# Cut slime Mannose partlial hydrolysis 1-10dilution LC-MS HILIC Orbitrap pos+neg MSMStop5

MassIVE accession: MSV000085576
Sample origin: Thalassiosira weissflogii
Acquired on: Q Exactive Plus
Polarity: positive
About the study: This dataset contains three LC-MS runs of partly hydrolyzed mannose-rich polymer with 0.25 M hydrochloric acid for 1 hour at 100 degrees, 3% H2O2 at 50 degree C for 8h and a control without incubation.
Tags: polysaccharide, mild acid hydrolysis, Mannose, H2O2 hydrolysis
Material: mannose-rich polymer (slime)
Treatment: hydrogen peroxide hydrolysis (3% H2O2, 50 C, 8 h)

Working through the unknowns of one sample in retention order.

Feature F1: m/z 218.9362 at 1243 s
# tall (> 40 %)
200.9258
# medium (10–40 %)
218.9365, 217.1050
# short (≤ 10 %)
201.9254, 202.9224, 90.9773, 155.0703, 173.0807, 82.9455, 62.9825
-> Likely inorganic or metal-containing ion.

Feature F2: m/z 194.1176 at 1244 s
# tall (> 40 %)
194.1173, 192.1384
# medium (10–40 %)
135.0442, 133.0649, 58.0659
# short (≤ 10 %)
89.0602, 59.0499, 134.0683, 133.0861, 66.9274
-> Likely formula C11H15NO2 ([M+H]+, ion C11H16NO2+).
Peak formulas, by exact mass: 58.0659 C3H8N+; 59.0499 C3H7O+; 133.0649 C9H9O+; 135.0442 C8H7O2+; 194.1173 C11H16NO2+ (precursor)
Ranked candidates for C11H15NO2 [M+H]+: 0.44 3,4-Methylenedioxy-N-methylamphetamine (MDMA), CNC(C)Cc1ccc2c(c1)OCO2; 0.07 1,3-Benzodioxolylbutanamine, CCC(N)Cc1ccc2c(c1)OCO2; 0.04 CNC(C)Cc1cccc(C(=O)O)c1 (in silico); 0.45 something else

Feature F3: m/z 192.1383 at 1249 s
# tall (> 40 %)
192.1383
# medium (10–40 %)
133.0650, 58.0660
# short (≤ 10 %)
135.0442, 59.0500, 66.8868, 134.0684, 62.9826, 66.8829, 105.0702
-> Likely formula C12H17NO ([M+H]+, ion C12H18NO+).
Peak formulas, by exact mass: 58.0660 C3H8N+; 59.0500 C3H7O+; 133.0650 C9H9O+; 192.1383 C12H18NO+ (precursor)

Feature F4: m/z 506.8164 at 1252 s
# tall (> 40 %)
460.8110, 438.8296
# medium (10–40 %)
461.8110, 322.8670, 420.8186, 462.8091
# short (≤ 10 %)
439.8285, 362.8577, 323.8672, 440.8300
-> Likely inorganic or metal-containing ion.

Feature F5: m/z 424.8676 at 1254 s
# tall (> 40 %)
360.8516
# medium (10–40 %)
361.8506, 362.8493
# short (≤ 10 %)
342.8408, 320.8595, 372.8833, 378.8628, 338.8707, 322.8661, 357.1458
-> Likely inorganic or metal-containing ion.

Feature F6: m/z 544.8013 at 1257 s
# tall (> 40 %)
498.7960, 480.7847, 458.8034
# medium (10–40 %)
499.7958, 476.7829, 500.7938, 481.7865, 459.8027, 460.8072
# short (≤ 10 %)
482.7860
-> Likely inorganic or metal-containing ion.

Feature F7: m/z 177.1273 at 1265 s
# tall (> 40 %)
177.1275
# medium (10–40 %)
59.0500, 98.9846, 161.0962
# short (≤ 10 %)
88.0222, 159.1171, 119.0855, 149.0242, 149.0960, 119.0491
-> Likely formula C12H16O ([M+H]+, ion C12H17O+).
Peak formulas, by exact mass: 59.0500 C3H7O+; 119.0491 C8H7O+; 119.0855 C9H11+; 149.0960 C10H13O+; 159.1171 C12H15+; 161.0962 C11H13O+; 177.1275 C12H17O+ (precursor)

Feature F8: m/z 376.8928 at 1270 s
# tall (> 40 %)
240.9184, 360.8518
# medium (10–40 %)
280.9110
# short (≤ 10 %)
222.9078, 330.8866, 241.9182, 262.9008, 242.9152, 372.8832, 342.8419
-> Likely inorganic or metal-containing ion.

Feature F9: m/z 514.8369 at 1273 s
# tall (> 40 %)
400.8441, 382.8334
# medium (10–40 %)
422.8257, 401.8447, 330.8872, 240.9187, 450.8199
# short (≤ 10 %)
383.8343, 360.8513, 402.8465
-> Likely inorganic or metal-containing ion.

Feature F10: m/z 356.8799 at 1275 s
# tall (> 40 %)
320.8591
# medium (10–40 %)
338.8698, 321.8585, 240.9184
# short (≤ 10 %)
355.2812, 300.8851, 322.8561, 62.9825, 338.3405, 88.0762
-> Likely inorganic or metal-containing ion.

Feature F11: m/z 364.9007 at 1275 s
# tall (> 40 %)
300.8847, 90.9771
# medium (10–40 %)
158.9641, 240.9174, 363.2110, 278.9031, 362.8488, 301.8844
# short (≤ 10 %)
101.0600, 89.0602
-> Likely inorganic or metal-containing ion.

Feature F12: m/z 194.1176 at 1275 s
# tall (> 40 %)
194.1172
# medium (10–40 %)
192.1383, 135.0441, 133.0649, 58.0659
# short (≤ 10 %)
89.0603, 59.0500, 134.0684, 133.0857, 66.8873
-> Likely formula C11H15NO2 ([M+H]+, ion C11H16NO2+).
Peak formulas, by exact mass: 58.0659 C3H8N+; 59.0500 C3H7O+; 133.0649 C9H9O+; 135.0441 C8H7O2+; 194.1172 C11H16NO2+ (precursor)
Ranked candidates for C11H15NO2 [M+H]+: 0.44 3,4-Methylenedioxy-N-methylamphetamine (MDMA), CNC(C)Cc1ccc2c(c1)OCO2; 0.07 1,3-Benzodioxolylbutanamine, CCC(N)Cc1ccc2c(c1)OCO2; 0.49 something else

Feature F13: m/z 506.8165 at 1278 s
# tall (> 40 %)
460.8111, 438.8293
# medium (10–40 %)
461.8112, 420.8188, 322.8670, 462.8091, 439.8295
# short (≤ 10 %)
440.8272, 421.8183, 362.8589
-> Likely inorganic or metal-containing ion.

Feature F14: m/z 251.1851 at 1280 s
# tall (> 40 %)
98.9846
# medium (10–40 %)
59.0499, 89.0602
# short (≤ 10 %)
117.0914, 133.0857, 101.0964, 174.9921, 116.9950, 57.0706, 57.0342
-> Ion formula C12H27O5+; adduct and structure open. Some main peaks are unassigned, so the spectrum may be mixed.

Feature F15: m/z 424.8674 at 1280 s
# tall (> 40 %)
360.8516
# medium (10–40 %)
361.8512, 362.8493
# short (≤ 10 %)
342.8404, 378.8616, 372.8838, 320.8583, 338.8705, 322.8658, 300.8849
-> Likely inorganic or metal-containing ion.

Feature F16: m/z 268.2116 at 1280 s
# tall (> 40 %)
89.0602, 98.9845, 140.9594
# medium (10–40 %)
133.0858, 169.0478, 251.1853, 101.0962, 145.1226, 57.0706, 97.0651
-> Likely Tetraethyleneglycol monobutyl ether, CCCCOCCOCCOCCOCCO or a close isomer (C12H26O5, [M+NH4]+). Class: Organooxygen compounds.
Peak formulas, by exact mass: 57.0706 C4H9+; 89.0602 C4H9O2+; 97.0651 C6H9O+; 101.0962 C6H13O+; 133.0858 C6H13O3+; 145.1226 C8H17O2+; 251.1853 C12H27O5+
Ranked candidates for C12H26O5 [M+NH4]+: 0.42 Tetraethyleneglycol monobutyl ether, CCCCOCCOCCOCCOCCO; 0.58 something else

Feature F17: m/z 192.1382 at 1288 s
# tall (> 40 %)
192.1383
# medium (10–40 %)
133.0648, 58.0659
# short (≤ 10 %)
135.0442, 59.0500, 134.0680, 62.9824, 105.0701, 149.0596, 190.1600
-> Likely formula C12H17NO ([M+H]+, ion C12H18NO+).
Peak formulas, by exact mass: 58.0659 C3H8N+; 59.0500 C3H7O+; 133.0648 C9H9O+; 192.1383 C12H18NO+ (precursor)

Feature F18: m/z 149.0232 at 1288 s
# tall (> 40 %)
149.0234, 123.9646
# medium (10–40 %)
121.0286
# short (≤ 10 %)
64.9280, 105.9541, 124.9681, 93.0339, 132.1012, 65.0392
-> Ion formula C8H5O3+; adduct and structure open.

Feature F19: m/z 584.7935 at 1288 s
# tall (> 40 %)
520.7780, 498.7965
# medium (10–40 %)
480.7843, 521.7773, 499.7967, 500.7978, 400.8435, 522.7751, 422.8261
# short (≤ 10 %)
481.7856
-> Likely inorganic or metal-containing ion.

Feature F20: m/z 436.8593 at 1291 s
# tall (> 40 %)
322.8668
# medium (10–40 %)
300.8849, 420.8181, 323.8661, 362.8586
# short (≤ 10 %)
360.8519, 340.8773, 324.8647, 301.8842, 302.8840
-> Likely inorganic or metal-containing ion.

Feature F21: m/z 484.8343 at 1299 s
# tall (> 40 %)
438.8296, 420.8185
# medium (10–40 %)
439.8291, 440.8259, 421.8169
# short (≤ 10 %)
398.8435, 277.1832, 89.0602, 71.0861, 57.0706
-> Likely inorganic or metal-containing ion.

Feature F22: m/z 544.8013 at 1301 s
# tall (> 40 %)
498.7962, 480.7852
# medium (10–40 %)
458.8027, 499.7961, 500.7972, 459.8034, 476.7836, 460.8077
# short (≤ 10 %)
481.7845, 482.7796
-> Likely inorganic or metal-containing ion.

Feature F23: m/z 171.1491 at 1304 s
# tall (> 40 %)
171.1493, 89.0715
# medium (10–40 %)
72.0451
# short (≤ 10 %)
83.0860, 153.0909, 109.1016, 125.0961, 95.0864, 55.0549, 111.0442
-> [M+H]+ of C9H18N2O; best candidate, uncertain: 3-Cyclohexyl-1,1-dimethylurea, CN(C)C(=O)NC1CCCCC1.
Peak formulas, by exact mass: 72.0451 C3H6NO+; 83.0860 C6H11+; 89.0715 C3H9N2O+; 109.1016 C8H13+; 171.1493 C9H19N2O+ (precursor)
Ranked candidates for C9H18N2O [M+H]+: 0.65 3-Cyclohexyl-1,1-dimethylurea, CN(C)C(=O)NC1CCCCC1; 0.35 something else

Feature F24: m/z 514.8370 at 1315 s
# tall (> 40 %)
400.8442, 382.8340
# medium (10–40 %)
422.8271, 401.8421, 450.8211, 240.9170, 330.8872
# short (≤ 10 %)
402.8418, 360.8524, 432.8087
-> Likely inorganic or metal-containing ion.

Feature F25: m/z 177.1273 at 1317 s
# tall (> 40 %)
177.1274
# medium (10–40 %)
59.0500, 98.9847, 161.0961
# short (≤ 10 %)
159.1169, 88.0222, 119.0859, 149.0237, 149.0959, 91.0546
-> Likely formula C12H16O ([M+H]+, ion C12H17O+).
Peak formulas, by exact mass: 59.0500 C3H7O+; 91.0546 C7H7+; 119.0859 C9H11+; 149.0959 C10H13O+; 159.1169 C12H15+; 161.0961 C11H13O+; 177.1274 C12H17O+ (precursor)

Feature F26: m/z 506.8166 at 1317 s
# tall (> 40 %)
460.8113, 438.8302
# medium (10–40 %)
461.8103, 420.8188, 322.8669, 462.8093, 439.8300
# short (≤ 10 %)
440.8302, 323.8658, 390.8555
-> Likely inorganic or metal-containing ion.

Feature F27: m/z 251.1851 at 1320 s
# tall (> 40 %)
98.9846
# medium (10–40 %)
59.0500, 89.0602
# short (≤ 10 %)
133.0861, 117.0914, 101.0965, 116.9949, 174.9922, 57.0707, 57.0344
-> Ion formula C12H27O5+; adduct and structure open. Some main peaks are unassigned, so the spectrum may be mixed.

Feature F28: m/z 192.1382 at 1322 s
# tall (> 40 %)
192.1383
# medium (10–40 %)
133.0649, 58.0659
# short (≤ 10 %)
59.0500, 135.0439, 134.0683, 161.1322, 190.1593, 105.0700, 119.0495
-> Likely formula C12H17NO ([M+H]+, ion C12H18NO+).
Peak formulas, by exact mass: 58.0659 C3H8N+; 59.0500 C3H7O+; 133.0649 C9H9O+; 192.1383 C12H18NO+ (precursor)

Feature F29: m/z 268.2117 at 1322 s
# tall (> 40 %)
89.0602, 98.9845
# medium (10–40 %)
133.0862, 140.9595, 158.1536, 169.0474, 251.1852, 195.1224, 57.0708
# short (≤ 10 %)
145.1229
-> Likely Tetraethyleneglycol monobutyl ether, CCCCOCCOCCOCCOCCO or a close isomer (C12H26O5, [M+NH4]+). Class: Organooxygen compounds.
Peak formulas, by exact mass: 57.0708 C4H9+; 89.0602 C4H9O2+; 133.0862 C6H13O3+; 145.1229 C8H17O2+; 158.1536 C9H20NO+; 195.1224 C8H19O5+; 251.1852 C12H27O5+
Ranked candidates for C12H26O5 [M+NH4]+: 0.42 Tetraethyleneglycol monobutyl ether, CCCCOCCOCCOCCOCCO; 0.58 something else

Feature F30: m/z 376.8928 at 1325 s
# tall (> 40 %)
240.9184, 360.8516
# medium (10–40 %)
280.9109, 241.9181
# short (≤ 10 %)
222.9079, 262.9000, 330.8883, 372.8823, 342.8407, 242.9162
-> Likely inorganic or metal-containing ion.

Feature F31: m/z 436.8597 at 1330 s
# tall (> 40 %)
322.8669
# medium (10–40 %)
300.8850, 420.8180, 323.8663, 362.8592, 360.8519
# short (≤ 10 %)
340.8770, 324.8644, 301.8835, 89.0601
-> Likely inorganic or metal-containing ion.

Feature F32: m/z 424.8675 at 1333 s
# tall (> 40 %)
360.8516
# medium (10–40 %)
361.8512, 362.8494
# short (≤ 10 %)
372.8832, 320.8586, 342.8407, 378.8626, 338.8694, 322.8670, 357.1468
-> Likely inorganic or metal-containing ion.

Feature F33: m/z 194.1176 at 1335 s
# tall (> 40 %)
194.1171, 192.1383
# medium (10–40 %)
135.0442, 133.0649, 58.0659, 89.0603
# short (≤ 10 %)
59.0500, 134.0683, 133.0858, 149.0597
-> Likely formula C11H15NO2 ([M+H]+, ion C11H16NO2+).
Peak formulas, by exact mass: 58.0659 C3H8N+; 59.0500 C3H7O+; 133.0649 C9H9O+; 135.0442 C8H7O2+; 194.1171 C11H16NO2+ (precursor)
Ranked candidates for C11H15NO2 [M+H]+: 0.44 3,4-Methylenedioxy-N-methylamphetamine (MDMA), CNC(C)Cc1ccc2c(c1)OCO2; 0.07 1,3-Benzodioxolylbutanamine, CCC(N)Cc1ccc2c(c1)OCO2; 0.04 CNC(C)Cc1ccc2cc1OCO2; 0.45 something else

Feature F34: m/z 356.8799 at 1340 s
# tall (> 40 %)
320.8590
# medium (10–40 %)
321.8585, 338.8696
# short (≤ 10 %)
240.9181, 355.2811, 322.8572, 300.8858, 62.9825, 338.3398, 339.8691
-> Likely inorganic or metal-containing ion.
